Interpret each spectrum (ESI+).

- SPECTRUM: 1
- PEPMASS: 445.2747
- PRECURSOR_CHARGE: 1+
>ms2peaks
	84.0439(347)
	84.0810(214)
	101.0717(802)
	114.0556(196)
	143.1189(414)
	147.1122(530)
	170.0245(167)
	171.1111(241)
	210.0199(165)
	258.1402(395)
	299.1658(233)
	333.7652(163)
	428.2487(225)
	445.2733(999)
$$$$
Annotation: Mass differences fit NH3 to 428.2487. Small ions: 147.1122 C6H15N2O2+, 143.1189 C7H15N2O+, 101.0717 C4H9N2O+. Ranked ion formulas (unconfirmed): C22H41N2O5S+ (83% of fragment height); C19H37N6O6+ (88% of fragment height).

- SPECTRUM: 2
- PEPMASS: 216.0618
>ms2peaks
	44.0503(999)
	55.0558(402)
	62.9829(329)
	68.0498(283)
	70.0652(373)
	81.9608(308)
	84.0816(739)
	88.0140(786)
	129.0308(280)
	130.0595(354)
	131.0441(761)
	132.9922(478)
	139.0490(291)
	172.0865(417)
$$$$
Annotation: Small ions: 70.0652 C4H8N+, 68.0498 C4H6N+, 44.0503 C2H6N+. Commonly read as 70.0652 (proline immonium), though other structures fit. Ranked ion formulas (unconfirmed): C7H10N3O5+ (51% of fragment height).

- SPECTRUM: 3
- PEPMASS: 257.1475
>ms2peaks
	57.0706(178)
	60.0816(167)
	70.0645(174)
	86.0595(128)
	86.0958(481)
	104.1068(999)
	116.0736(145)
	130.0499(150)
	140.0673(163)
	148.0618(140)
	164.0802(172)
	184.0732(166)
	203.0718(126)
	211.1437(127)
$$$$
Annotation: Small ions: 104.1068 C5H14NO+, 86.0958 C5H12N+, 57.0706 C4H9+. Commonly read as 104.1068 (choline), though other structures fit.

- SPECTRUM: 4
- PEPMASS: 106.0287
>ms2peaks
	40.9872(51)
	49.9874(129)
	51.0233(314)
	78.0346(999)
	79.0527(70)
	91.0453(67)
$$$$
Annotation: Mass differences fit CO to 78.0346. Small ions: 78.0346 C5H4N+, 51.0233 C4H3+. Ranked ion formulas (unconfirmed): C6H4NO+ (42% of fragment height).

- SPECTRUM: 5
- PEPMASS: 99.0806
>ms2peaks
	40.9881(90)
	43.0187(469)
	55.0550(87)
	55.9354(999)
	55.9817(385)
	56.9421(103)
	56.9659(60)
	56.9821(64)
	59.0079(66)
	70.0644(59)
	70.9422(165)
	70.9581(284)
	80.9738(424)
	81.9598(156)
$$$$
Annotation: Mass differences fit C4H8 to 43.0187. Likely formula C6H10O ([M+H]+, ion C6H11O+). Some main peaks are unassigned, so the spectrum may be mixed.

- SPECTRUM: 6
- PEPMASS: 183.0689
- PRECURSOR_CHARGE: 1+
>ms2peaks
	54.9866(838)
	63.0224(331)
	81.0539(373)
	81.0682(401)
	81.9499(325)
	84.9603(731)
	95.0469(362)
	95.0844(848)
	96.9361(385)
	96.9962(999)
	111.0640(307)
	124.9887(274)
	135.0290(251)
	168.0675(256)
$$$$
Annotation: Small ions: 63.0224 C5H3+.

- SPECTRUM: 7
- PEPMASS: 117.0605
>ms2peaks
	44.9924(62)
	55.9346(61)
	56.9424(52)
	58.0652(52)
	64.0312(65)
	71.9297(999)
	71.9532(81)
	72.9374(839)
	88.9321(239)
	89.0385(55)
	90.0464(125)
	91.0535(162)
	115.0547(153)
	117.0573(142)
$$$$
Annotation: Small ions: 58.0652 C3H8N+.

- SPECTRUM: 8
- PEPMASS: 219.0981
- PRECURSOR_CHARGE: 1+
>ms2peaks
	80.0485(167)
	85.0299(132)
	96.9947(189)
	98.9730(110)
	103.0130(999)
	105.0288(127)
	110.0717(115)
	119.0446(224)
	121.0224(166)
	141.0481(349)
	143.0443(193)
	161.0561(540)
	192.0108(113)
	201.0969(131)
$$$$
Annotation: Small ions: 143.0443 C5H7N2O3+.

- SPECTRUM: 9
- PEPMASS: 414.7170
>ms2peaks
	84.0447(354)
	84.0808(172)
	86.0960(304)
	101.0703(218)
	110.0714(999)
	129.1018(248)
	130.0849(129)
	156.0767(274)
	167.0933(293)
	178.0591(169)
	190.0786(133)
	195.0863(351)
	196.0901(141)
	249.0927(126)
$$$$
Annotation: Small ions: 101.0703 C4H9N2O+, 86.0960 C5H12N+, 84.0447 C4H6NO+. Commonly read as 86.0960 (leucine or isoleucine immonium), 84.0447 (glutamate or glutamine fragment), though other structures fit.

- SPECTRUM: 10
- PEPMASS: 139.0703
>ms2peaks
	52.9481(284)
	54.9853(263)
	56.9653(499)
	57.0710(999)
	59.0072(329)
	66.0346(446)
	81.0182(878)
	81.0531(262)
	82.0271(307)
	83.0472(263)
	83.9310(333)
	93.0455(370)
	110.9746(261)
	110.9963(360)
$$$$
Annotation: Unknown.

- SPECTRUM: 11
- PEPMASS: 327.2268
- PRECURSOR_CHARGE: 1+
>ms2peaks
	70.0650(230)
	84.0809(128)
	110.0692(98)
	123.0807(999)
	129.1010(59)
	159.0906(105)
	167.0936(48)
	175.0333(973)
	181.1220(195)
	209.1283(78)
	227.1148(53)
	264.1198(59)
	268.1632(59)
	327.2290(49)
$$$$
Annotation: Small ions: 84.0809 C5H10N+, 70.0650 C4H8N+. Commonly read as 70.0650 (proline immonium), though other structures fit.

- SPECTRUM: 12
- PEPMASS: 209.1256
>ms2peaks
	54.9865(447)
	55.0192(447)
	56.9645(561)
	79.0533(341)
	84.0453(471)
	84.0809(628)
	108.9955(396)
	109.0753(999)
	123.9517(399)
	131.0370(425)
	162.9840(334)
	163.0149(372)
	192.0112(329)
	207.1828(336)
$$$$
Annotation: Small ions: 84.0809 C5H10N+, 84.0453 C4H6NO+. Commonly read as 84.0809 (lysine or pipecolate immonium), 84.0453 (glutamate or glutamine fragment), though other structures fit.

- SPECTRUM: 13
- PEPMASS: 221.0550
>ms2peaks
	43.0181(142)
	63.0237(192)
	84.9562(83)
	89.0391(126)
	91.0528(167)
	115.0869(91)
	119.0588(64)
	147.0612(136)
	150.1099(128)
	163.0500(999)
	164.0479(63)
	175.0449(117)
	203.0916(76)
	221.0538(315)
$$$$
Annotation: Likely formula C10H8N2O4 ([M+H]+, ion C10H9N2O4+). Confidence 0.81.

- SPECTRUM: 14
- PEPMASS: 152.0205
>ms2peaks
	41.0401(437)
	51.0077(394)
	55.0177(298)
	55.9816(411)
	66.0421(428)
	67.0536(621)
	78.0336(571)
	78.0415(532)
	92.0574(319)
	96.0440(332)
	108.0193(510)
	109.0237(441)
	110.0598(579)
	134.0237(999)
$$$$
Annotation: Small ions: 78.0336 C5H4N+.

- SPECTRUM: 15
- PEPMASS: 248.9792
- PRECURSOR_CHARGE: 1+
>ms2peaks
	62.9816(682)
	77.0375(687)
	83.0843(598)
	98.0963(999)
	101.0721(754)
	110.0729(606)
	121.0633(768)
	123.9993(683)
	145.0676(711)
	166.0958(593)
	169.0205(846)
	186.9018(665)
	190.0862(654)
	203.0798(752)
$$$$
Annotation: No confident match or formula.

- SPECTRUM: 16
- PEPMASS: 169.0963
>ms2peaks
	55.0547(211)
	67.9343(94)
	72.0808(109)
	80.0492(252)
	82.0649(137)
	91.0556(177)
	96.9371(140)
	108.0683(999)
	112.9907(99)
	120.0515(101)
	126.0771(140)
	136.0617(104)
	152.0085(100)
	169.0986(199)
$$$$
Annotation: Likely formula C8H12N2O2 ([M+H]+, ion C8H13N2O2+). Confidence 0.80.

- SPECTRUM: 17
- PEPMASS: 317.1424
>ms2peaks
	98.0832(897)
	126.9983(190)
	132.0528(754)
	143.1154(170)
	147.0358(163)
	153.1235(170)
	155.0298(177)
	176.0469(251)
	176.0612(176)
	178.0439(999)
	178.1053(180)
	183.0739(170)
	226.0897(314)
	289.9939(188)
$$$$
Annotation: Not annotated.

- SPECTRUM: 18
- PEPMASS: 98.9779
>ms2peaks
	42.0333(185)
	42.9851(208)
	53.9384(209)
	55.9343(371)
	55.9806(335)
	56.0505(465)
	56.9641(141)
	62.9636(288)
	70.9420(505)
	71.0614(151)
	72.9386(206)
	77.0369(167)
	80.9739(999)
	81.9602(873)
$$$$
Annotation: Reads as inorganic or metal-containing ion. Confidence 0.80.

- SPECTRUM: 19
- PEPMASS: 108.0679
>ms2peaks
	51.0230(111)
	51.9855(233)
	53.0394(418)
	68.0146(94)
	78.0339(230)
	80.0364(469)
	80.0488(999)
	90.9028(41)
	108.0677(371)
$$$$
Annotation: Mass differences fit C2H4 to 80.0364. Small ions: 78.0339 C5H4N+, 53.0394 C4H5+, 51.0230 C4H3+.

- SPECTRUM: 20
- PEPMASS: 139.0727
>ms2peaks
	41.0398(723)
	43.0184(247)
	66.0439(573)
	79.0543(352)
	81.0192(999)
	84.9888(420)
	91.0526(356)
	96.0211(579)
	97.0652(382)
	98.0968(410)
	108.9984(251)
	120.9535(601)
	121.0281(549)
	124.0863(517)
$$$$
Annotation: Small ions: 97.0652 C6H9O+, 43.0184 C2H3O+.

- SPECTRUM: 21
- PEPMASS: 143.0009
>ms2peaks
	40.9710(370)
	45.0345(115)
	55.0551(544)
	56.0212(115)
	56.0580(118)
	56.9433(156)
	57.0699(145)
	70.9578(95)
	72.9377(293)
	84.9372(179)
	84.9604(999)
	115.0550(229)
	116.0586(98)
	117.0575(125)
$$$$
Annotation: Small ions: 45.0345 C2H5O+.

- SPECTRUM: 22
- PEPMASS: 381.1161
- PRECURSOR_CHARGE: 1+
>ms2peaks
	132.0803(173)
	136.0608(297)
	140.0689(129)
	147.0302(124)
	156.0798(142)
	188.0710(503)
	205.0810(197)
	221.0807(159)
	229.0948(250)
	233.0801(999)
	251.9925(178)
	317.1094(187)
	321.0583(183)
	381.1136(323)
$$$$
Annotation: Small ions: 132.0803 C9H10N+.

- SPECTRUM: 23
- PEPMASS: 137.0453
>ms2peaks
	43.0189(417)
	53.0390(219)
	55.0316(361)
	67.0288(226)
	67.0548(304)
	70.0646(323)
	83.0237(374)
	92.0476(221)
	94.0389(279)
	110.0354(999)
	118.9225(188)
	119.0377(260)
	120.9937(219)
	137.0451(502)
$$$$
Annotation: Mass differences fit HNCO to 94.0389. Fragments: 110.0354 C4H4N3O+, 94.0389 C4H4N3+, 83.0237 C3H3N2O+, 43.0189 C2H3O+. Likely formula C5H4N4O ([M+H]+, ion C5H5N4O+).

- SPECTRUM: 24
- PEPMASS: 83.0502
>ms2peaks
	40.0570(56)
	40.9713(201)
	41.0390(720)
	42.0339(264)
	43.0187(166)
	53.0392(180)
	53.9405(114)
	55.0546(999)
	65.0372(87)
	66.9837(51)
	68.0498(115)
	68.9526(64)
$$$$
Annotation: Mass differences fit CO to 55.0546, CH2O to 53.0392, C2H2O to 41.0390. Small ions: 55.0546 C4H7+, 53.0392 C4H5+, 41.0390 C3H5+.

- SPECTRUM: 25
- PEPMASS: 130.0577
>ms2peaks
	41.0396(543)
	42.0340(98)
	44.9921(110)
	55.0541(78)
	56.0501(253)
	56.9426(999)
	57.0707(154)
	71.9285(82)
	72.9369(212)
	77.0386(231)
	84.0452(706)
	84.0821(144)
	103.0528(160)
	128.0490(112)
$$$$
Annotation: Small ions: 57.0707 C4H9+, 56.0501 C3H6N+, 55.0541 C4H7+.

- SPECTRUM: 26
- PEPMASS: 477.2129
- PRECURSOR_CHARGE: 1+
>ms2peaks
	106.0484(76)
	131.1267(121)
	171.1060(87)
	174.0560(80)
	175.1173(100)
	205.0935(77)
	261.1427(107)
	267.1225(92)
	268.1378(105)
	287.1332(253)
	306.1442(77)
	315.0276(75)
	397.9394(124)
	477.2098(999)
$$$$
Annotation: Not annotated.

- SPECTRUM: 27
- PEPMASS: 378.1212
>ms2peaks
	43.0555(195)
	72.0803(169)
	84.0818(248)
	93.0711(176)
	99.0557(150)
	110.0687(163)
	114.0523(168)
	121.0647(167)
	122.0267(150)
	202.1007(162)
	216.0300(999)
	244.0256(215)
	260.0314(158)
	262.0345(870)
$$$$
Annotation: Small ions: 99.0557 C4H7N2O+, 84.0818 C5H10N+, 72.0803 C4H10N+. Commonly read as 84.0818 (lysine or pipecolate immonium), though other structures fit.

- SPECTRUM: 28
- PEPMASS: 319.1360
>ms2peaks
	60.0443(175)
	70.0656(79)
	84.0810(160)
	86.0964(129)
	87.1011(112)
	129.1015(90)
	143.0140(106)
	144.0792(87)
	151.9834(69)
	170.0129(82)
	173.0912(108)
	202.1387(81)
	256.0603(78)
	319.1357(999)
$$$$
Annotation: Small ions: 86.0964 C5H12N+, 84.0810 C5H10N+, 60.0443 C2H6NO+. Commonly read as 86.0964 (leucine or isoleucine immonium), 84.0810 (lysine or pipecolate immonium), though other structures fit.

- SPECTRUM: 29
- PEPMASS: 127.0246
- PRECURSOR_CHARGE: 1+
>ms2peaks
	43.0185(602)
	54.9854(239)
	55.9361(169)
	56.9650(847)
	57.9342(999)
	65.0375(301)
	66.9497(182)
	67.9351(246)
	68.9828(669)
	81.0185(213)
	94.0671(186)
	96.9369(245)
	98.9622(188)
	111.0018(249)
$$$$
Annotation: Mass differences fit CH2O2 to 81.0185.

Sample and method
Organism or sample type: Homo sapiens
Acquired on: 6545 Q-TOF LC/MS
Study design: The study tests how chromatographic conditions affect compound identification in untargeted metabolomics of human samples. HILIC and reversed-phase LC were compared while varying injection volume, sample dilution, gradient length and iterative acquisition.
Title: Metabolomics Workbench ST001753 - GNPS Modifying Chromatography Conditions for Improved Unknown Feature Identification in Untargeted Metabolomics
Tags: GNPS
MassIVE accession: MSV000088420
